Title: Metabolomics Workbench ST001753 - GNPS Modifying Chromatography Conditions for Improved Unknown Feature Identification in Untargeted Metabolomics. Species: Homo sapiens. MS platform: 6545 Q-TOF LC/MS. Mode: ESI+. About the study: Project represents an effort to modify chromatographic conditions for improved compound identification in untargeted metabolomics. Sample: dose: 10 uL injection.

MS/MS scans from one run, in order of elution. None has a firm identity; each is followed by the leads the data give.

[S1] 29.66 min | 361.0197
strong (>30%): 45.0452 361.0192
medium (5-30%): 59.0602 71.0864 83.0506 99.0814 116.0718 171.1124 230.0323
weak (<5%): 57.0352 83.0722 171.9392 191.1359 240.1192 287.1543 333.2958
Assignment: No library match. Formula: undetermined. By mass alone: 59.0602 C2H7N2+.

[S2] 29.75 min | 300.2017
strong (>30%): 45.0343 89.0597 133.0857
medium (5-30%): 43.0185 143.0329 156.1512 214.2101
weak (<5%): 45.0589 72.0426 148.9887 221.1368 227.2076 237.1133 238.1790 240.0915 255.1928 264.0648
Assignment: Likely Hexaethylene glycol, OCCOCCOCCOCCOCCOCCO (C12H26O7, [M+NH4]+).
Ranked candidates for C12H26O7 [M+NH4]+: 0.88 Hexaethylene glycol, OCCOCCOCCOCCOCCOCCO; 0.12 something else
Peak assignments: 43.0185 C2H3O+; 45.0343 C2H5O+; 89.0597 C4H9O2+ from *CCOCCO; 133.0857 C6H13O3+ from *CCOCCOCCO; 143.0329 C6H7O4+

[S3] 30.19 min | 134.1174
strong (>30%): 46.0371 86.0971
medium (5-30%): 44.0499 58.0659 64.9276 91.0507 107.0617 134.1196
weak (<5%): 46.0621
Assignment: Ion C6H16NO2+, likely [M+H]+ of C6H15NO2; structure open.
Peak assignments: 44.0499 C2H6N+; 58.0659 C3H8N+; 86.0971 C5H12N+

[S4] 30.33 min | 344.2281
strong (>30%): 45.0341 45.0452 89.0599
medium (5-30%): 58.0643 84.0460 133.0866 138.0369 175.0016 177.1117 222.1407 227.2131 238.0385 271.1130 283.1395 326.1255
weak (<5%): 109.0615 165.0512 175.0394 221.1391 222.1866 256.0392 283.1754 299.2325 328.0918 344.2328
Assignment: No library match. Formula: undetermined. By mass alone: 89.0599 C4H9O2+, 45.0341 C2H5O+. Commonly read as 89.0599 (polyethylene glycol unit), though other structures fit.

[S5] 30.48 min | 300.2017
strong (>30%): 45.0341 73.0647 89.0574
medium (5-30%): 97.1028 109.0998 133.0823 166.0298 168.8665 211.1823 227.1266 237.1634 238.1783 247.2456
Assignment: Tentative composition C12H30NO7+. Another ion of the same compound would help confirm this.

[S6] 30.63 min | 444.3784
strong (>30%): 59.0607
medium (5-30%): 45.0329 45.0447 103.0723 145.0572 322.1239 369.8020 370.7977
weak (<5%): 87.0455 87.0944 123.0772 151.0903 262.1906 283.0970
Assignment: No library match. Tentative formulas, best first: C24H50N3O4+ (44% of fragment height). By mass alone: 59.0607 C2H7N2+, 45.0329 C2H5O+.

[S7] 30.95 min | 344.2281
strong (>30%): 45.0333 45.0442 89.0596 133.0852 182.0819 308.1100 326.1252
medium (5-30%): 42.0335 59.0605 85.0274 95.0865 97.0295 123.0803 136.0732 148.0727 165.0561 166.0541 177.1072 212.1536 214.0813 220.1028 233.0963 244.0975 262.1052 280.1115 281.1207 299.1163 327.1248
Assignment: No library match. Formula: undetermined. By mass alone: 123.0803 C8H11O+, 89.0596 C4H9O2+, 59.0605 C2H7N2+, 45.0333 C2H5O+, 42.0335 C2H4N+. Commonly read as 89.0596 (polyethylene glycol unit), though other structures fit.

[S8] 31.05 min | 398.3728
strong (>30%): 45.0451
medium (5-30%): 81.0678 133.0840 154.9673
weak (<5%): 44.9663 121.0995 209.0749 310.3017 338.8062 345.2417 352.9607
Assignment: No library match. Tentative formulas, best first: C23H48N3O2+ (42% of fragment height).

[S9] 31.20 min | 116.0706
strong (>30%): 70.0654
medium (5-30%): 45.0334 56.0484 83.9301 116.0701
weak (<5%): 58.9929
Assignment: Ion C5H10NO2+, likely [M+H]+ of C5H9NO2; structure open.
Ranked candidates for C5H9NO2 [M+H]+: 0.37 1-methylazetidine-2-carboxylic acid, CN1CCC1C(=O)O; 0.04 Proline, O=C(O)C1CCCN1; 0.59 something else
Peak assignments: 45.0334 C2H5O+; 70.0654 C4H8N+; 116.0701 C5H10NO2+ (precursor)

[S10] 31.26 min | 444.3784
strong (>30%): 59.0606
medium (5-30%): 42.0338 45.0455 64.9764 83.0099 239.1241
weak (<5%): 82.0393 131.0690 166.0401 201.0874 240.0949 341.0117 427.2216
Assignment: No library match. Tentative formulas, best first: C24H50N3O4+ (53% of fragment height). By mass alone: 59.0606 C2H7N2+, 42.0338 C2H4N+.

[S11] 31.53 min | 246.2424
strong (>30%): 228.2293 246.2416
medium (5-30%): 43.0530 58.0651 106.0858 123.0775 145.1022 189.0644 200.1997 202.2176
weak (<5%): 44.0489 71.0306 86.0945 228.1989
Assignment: Tentative composition C14H32NO2+.

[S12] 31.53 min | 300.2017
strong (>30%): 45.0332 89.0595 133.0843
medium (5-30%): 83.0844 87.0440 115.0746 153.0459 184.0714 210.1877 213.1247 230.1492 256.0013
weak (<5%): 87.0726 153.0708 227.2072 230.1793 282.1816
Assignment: Likely Hexaethylene glycol, OCCOCCOCCOCCOCCOCCO (C12H26O7, [M+NH4]+).
Ranked candidates for C12H26O7 [M+NH4]+: 0.86 Hexaethylene glycol, OCCOCCOCCOCCOCCOCCO; 0.14 something else
Peak assignments: 45.0332 C2H5O+; 83.0844 C6H11+; 87.0440 C4H7O2+; 89.0595 C4H9O2+ from *CCOCCO; 115.0746 C6H11O2+

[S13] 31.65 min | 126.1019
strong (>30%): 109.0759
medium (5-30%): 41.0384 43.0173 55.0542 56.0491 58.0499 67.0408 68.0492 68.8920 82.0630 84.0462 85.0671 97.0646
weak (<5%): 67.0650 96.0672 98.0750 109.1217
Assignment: [M+H]+ of C6H11N3; a weak lead is 1-Methylhistamine, Cn1cnc(CCN)c1 or something close to it. Class: Organonitrogen compounds.
Ranked candidates for C6H11N3 [M+H]+: 0.47 1-Methylhistamine, Cn1cnc(CCN)c1; 0.08 4-Methylhistamine, Cc1[nH]cnc1CCN; 0.45 something else
Peak assignments: 41.0384 C3H5+; 55.0542 C4H7+; 56.0491 C3H6N+; 68.0492 C4H6N+; 109.0759 C6H9N2+

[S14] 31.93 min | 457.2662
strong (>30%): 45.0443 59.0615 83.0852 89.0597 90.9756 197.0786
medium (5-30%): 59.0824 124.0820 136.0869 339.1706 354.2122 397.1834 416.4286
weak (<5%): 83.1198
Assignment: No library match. Formula: undetermined. By mass alone: 136.0869 C7H10N3+, 89.0597 C4H9O2+, 83.0852 C6H11+. Commonly read as 89.0597 (polyethylene glycol unit), though other structures fit.

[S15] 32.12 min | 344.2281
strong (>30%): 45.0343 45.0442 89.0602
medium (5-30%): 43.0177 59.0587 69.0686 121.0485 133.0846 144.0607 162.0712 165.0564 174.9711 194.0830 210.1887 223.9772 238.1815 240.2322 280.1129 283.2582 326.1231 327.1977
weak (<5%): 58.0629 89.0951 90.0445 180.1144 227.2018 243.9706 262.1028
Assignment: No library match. Formula: undetermined. By mass alone: 89.0602 C4H9O2+, 43.0177 C2H3O+. Commonly read as 89.0602 (polyethylene glycol unit), though other structures fit.

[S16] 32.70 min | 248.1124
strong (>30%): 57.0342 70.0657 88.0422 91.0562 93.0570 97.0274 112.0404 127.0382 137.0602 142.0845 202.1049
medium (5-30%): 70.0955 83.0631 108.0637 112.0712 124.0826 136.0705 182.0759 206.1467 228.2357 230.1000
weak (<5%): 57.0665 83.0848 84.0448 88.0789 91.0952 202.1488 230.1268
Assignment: Ion C10H18NO6+, likely [M+H]+ of C10H17NO6; structure open.

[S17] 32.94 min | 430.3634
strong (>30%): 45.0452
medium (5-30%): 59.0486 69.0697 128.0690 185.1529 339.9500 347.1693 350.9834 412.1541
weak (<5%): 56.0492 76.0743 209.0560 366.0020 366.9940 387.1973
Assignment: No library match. Tentative formulas, best first: C23H48N3O4+ (56% of fragment height). Top candidate: [M+H]+ of C23H47N3O4. If C23H48N3O4+: main product ions: 185.1529 C11H21O2+, 69.0697 C5H9+, 59.0486 C3H7O+.

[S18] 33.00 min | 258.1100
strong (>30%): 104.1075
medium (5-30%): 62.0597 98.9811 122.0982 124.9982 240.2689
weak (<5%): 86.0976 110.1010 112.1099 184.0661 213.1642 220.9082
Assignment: Tentative composition C8H21NO6P+. Another ion of the same compound would help confirm this.
Peak assignments: 62.0597 C2H8NO+; 104.1075 C5H14NO+

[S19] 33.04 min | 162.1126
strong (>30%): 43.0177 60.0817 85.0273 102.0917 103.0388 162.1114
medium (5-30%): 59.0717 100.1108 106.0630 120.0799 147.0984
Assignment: The ion is C7H16NO3+. This scan alone may not settle the call.
Peak assignments: 43.0177 C2H3O+; 60.0817 C3H10N+; 85.0273 C4H5O2+; 102.0917 C5H12NO+; 103.0388 C4H7O3+; 162.1114 C7H16NO3+ (precursor)
